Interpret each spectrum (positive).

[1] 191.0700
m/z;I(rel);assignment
59.0491;0.52;C3H7O+
74.9369;0.08;
78.9453;0.09;
91.8786;0.09;
105.0698;0.12;C8H9+ loss of C3H2O3
111.9681;0.35;
117.0363;0.17;
119.0490;0.09;C8H7O+ loss of C3H4O2
128.9631;0.09;
133.0283;0.18;C8H5O2+ loss of C3H6O
133.0647;0.56;C9H9O+ loss of C2H2O2
133.1009;0.09;
135.1174;0.10;
161.0595;1.00;C10H9O2+ loss of CH2O
Result: Best ion formula, uncertain: C11H11O3+. Estimated probability 0.81. Observed at 680 s.

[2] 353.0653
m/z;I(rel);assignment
151.0393;0.23;C8H7O3+
167.0706;0.17;
201.0551;0.07;C12H9O3+
289.0484;0.68;
291.0652;0.32;C18H11O4+ loss of CH2O3
292.0688;0.08;
293.0445;1.00;C17H9O5+ loss of C2H4O2
293.0770;0.10;
294.0436;0.09;
299.1146;0.06;
307.0600;0.76;C18H11O5+ loss of CH2O2
308.0634;0.08;
317.0439;0.58;
335.0544;0.10;C19H11O6+ loss of H2O
Result: C19H13O7+; most likely C19H12O7 as [M+H]+. No structure assigned. Estimated probability 0.71. Observed at 621 s.

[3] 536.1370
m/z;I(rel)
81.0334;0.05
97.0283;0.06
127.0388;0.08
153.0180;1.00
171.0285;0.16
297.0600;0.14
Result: Candidate ion formulas, none certain: C28H26NO8S+ (score 0.29, explains 95%). By mass alone: 171.0285 C7H7O5+, 127.0388 C6H7O3+, 97.0283 C5H5O2+, 81.0334 C5H5O+. Observed at 634 s.

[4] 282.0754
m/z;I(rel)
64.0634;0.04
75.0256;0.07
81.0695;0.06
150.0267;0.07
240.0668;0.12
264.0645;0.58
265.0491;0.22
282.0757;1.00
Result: Candidate ion formulas, none certain: C16H12NO4+ (score 0.49, explains 58%); C8H16N3O6S+ (score 0.38, explains 68%). Neutral losses: NH3 to 265.0491, H2O to 264.0645. By mass alone: 81.0695 C6H9+. Observed at 624 s.

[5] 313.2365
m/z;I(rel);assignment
67.0542;0.09;C5H7+
81.0697;0.06;C6H9+
91.0541;1.00;C7H7+
92.0574;0.05;
107.0489;0.16;C7H7O+
109.1010;0.19;C8H13+
149.0230;0.41;
Result: Best ion formula, uncertain: C18H33O4+. This scan alone may not settle the call. Estimated probability 0.84. Observed at 662 s.

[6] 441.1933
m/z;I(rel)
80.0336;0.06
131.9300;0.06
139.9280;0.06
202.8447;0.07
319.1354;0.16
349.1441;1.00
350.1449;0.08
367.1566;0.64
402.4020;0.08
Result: Unknown. Observed at 641 s.

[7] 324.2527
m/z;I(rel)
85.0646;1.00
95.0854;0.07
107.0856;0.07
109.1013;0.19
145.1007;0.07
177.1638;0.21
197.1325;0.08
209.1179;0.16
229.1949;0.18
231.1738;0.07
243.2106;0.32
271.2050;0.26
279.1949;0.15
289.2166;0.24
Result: Candidate ion formulas, none certain: C19H34NO3+ (score 0.90, explains 91%). If C19H34NO3+: fragment formulas: 289.2166 C19H29O2+, 279.1949 C17H27O3+, 271.2050 C19H27O+, 243.2106 C18H27+, 231.1738 C16H23O+, 229.1949 C17H25+, 209.1179 C12H17O3+, 177.1638 C13H21+, 145.1007 C11H13+, 109.1013 C8H13+, 107.0856 C8H11+, 95.0854 C7H11+, 85.0646 C5H9O+. Neutral losses: H2O + NH3 to 289.2166, C2H7N to 279.1949. Observed at 650 s.

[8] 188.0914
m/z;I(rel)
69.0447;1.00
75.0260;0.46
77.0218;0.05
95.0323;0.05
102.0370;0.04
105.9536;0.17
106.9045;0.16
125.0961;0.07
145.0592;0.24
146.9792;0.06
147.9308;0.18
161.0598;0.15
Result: By mass alone: 125.0961 C8H13O+, 69.0447 C3H5N2+. Observed at 678 s.

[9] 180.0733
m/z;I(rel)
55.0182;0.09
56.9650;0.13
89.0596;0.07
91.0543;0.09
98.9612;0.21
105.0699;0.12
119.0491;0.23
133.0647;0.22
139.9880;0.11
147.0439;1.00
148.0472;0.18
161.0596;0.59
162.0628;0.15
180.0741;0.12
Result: [M+H]+ of C10H10O3; probably Coniferyl aldehyde, COc1cc(C=CC=O)ccc1O or a near isomer. The selected precursor is its M+1 isotope peak. Estimated probability 0.79. Observed at 623 s.

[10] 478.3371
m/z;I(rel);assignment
81.0700;0.19;C6H9+
93.0697;0.19;C7H9+
95.0854;0.15;C7H11+
107.0854;0.14;C8H11+
121.1009;0.54;C9H13+
133.1010;0.11;C10H13+
135.1166;0.52;C10H15+
153.0178;0.50;C7H5O4+
159.1167;0.12;C12H15+
259.2054;0.14;C18H27O+
277.2155;1.00;
278.2197;0.14;
351.2517;0.97;C21H35O4+
369.2614;0.35;
Result: C24H48NO8+; most likely C24H44O8 as [M+NH4]+. No structure assigned. Estimated probability 0.96. Observed at 622 s.
Candidates for C24H44O8 [M+NH4]+, with the chance of each: O=C(CCCCCCCC=CCCCCCCCC(=O)OCC(O)CO)OCC(O)CO (in silico), p=0.08; bis(1,3-dihydroxypropan-2-yl) (Z)-octadec-9-enedioate, O=C(CCCCCCCC=CCCCCCCCC(=O)OC(CO)CO)OC(CO)CO, p=0.07; none of these, p=0.85

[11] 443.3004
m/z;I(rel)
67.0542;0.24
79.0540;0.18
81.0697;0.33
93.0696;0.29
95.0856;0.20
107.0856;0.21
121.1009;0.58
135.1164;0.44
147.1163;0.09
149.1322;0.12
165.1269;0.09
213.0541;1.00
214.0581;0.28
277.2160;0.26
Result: By mass alone: 165.1269 C11H17O+, 149.1322 C11H17+, 147.1163 C11H15+, 135.1164 C10H15+, 121.1009 C9H13+, 107.0856 C8H11+, 95.0856 C7H11+, 93.0696 C7H9+, 81.0697 C6H9+, 79.0540 C6H7+, 67.0542 C5H7+. Observed at 620 s.

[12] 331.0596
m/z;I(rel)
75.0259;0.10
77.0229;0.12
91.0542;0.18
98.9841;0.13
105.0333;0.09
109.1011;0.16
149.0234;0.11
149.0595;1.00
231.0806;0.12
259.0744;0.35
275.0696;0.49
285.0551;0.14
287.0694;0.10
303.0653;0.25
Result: C20H11O5+; most likely C20H10O5 as [M+H]+. No structure assigned. Observed at 647 s.

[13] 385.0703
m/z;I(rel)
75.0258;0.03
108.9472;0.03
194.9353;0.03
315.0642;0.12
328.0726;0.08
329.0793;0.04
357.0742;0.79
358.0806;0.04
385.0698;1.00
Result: Candidate ion formulas, none certain: C15H17N2O8S+ (score 0.09, explains 77%). Neutral losses: CO to 357.0742. Observed at 640 s.

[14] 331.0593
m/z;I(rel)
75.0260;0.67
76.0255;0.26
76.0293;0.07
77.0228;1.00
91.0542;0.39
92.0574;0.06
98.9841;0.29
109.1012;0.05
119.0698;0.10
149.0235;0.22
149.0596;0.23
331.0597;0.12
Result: By mass alone: 119.0698 C5H11O3+, 109.1012 C8H13+, 91.0542 C7H7+, 77.0228 C2H5O3+. Often a marker: 91.0542 (benzyl or tropylium); isomers are possible. Observed at 682 s.

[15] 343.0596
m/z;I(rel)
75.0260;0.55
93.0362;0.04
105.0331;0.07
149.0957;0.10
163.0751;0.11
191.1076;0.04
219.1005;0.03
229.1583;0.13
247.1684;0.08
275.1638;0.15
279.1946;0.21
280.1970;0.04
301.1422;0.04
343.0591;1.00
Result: By mass alone: 149.0957 C10H13O+, 105.0331 C7H5O+. Observed at 643 s.

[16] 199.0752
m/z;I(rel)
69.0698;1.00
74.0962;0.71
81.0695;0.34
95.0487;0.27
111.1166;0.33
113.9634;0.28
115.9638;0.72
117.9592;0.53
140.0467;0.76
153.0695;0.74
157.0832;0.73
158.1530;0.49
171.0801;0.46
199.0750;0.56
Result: C13H11O2+; most likely C13H10O2 as [M+H]+. No structure assigned. Some main peaks are unassigned, so the spectrum may be mixed. Observed at 636 s.

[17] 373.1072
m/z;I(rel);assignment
137.0596;0.10;C8H9O2+
145.0646;0.10;C10H9O+
163.0752;0.48;
187.0385;0.11;C11H7O3+
201.0545;0.10;C12H9O3+
211.0386;0.14;C13H7O3+
281.0942;0.14;
285.0911;0.10;C20H13O2+ loss of C3H4O3
296.0816;0.10;
309.0903;1.00;C22H13O2+ loss of CH2O2 + H2O
310.0940;0.14;
311.1070;0.29;C22H15O2+ loss of CH2O3
327.0635;0.24;
327.0985;0.11;
Result: Best ion formula, uncertain: C23H17O5+. Estimated probability 0.53. Observed at 620 s.

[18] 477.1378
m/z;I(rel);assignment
100.1122;0.06;
102.1276;0.06;
127.0389;0.07;C6H7O3+
145.0647;0.13;C10H9O+
153.0179;1.00;C7H5O4+
171.0282;0.13;C7H7O5+
297.0573;0.05;
Result: Tentatively O=C(OCC1OC(OC2CCC(=O)c3ccccc32)C(O)C(O)C1O)c1cc(O)c(O)c(O)c1 or a related isomer (C23H24O11, [M+H]+). Estimated probability 0.50. Observed at 629 s.
Candidates for C23H24O11 [M+H]+, with the chance of each: O=C(OCC1OC(OC2CCC(=O)c3ccccc32)C(O)C(O)C1O)c1cc(O)c(O)c(O)c1, p=0.27; none of these, p=0.73

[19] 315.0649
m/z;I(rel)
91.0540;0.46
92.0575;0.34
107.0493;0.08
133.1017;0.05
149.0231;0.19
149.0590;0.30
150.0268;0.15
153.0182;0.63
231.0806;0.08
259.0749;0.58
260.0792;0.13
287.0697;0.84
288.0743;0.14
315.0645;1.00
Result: Best ion formula, uncertain: C20H11O4+. Observed at 676 s.

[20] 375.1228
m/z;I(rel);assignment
284.0828;0.35;C20H12O2+•
285.0891;0.06;
302.0929;1.00;C20H14O3+•
303.0970;0.14;
311.1058;0.12;C22H15O2+ loss of CH2O2 + H2O
Result: Best ion formula, uncertain: C23H19O5+. Estimated probability 0.55. Observed at 624 s.

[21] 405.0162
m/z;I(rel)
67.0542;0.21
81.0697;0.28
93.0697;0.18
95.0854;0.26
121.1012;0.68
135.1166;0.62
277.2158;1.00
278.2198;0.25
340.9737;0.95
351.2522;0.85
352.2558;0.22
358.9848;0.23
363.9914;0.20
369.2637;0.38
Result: By mass alone: 135.1166 C10H15+, 121.1012 C9H13+, 95.0854 C7H11+, 93.0697 C7H9+, 81.0697 C6H9+, 67.0542 C5H7+. Observed at 647 s.

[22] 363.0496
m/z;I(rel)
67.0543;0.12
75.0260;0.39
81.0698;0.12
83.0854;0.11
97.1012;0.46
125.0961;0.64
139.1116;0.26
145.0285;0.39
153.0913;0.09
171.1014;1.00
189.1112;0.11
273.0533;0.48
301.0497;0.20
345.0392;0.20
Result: Candidate ion formulas, none certain: C12H15N2O9S+ (score 0.08, explains 79%). Neutral losses: H2O to 345.0392. By mass alone: 153.0913 C9H13O2+, 139.1116 C9H15O+, 125.0961 C8H13O+, 97.1012 C7H13+, 83.0854 C6H11+, 81.0698 C6H9+, 67.0543 C5H7+. Observed at 631 s.

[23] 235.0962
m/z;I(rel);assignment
89.0595;0.62;C4H9O2+
147.0804;0.42;C10H11O+ loss of C3H4O3
153.0698;0.53;C12H9+ loss of CH6O4
161.0592;0.31;C10H9O2+ loss of C3H6O2
171.0802;0.67;C12H11O+ loss of CH2O2 + H2O
173.0805;0.68;
175.0746;0.21;C11H11O2+ loss of C2H4O2
179.1067;0.47;C11H15O2+ loss of C2O2
189.0205;0.47;
199.0751;0.73;C13H11O2+ loss of 2 H2O
203.0704;1.00;C12H11O3+ loss of CH4O
217.1067;1.00;
218.1104;0.21;
235.0966;0.33;precursor
Result: C13H15O4+; most likely C13H14O4 as [M+H]+. No structure assigned. Estimated probability 0.93. Observed at 665 s.

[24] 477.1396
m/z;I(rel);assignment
75.0259;0.10;
153.0177;1.00;C7H5O4+
154.0219;0.05;
171.0285;0.10;C7H7O5+
186.2224;0.04;
307.0802;0.04;C15H15O7+
Result: C23H25O11+; most likely C23H24O11 as [M+H]+. No structure assigned. Estimated probability 0.84. Observed at 681 s.
Candidates for C23H24O11 [M+H]+, with the chance of each: O=C(OCC1OC(OC2CCC(=O)c3ccccc32)C(O)C(O)C1O)c1cc(O)c(O)c(O)c1, p=0.26; none of these, p=0.74

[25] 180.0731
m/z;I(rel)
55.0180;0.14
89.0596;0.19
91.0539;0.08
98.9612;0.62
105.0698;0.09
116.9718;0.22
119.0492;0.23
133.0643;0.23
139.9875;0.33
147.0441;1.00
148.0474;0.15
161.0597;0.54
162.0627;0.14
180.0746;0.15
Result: By mass alone: 105.0698 C8H9+, 89.0596 C4H9O2+, 55.0180 C3H3O+. Often a marker: 89.0596 (polyethylene glycol unit); isomers are possible. Observed at 676 s.

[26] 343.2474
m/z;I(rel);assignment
67.0542;0.33;C5H7+
69.0697;0.29;C5H9+
75.0260;1.00;
81.0698;0.48;C6H9+
83.0854;0.30;C6H11+
95.0854;0.52;C7H11+
107.0856;0.24;C8H11+
109.1011;0.44;C8H13+
121.1010;0.43;C9H13+
135.1167;0.45;C10H15+
139.1115;0.23;C9H15O+
149.1325;0.39;C11H17+
205.1949;0.47;C15H25+
223.2053;0.26;C15H27O+
Result: Best ion formula, uncertain: C19H35O5+. Estimated probability 0.87. Observed at 632 s.

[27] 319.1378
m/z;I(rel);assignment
95.0855;0.06;C7H11+
111.0075;0.14;C5H3O3+
115.0387;0.19;C5H7O3+
129.0179;0.22;C5H5O4+
139.0023;0.46;
151.0387;0.04;C8H7O3+
157.0141;0.06;
157.0493;1.00;C7H9O4+
185.0449;0.07;C8H9O5+
256.2086;0.05;
273.0912;0.05;
287.0692;0.32;
288.0699;0.04;
Result: Tentatively Acetyltriethyl citrate, CCOC(=O)CC(CC(=O)OCC)(OC(C)=O)C(=O)OCC or a related isomer (C14H22O8, [M+H]+). Class: Carboxylic acids and derivatives. Estimated probability 0.60. Observed at 620 s.
Candidates for C14H22O8 [M+H]+, with the chance of each: Acetyltriethyl citrate, CCOC(=O)CC(CC(=O)OCC)(OC(C)=O)C(=O)OCC, p=0.36; none of these, p=0.64

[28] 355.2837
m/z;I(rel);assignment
55.0544;0.15;C4H7+
67.0541;0.39;C5H7+
69.0697;0.38;C5H9+
81.0698;0.66;C6H9+
83.0854;0.37;C6H11+
93.0697;0.18;C7H9+
95.0854;0.80;C7H11+
107.0854;0.16;C8H11+
109.1009;0.36;C8H13+
135.1168;0.14;C10H15+
161.0959;0.99;C11H13O+
176.1190;0.41;C12H16O+•
177.0908;0.50;C11H13O2+
249.1847;1.00;
Result: C21H39O4+; most likely C21H38O4 as [M+H]+. No structure assigned. Estimated probability 0.88. Observed at 645 s.

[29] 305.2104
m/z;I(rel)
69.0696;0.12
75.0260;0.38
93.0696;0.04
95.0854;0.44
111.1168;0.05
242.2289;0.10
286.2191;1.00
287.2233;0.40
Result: By mass alone: 111.1168 C8H15+, 95.0854 C7H11+, 69.0696 C5H9+. Observed at 627 s.

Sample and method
Organisms in the study include: Aspergillaceae sp., Meruliaceae sp.
Instrument: Q Exactive Plus
Study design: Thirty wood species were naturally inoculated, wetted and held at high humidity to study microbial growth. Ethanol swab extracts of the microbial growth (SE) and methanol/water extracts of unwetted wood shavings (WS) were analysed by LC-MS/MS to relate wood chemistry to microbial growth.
Extract: 50/50 methanol/water
Material: unwetted wood shavings
Data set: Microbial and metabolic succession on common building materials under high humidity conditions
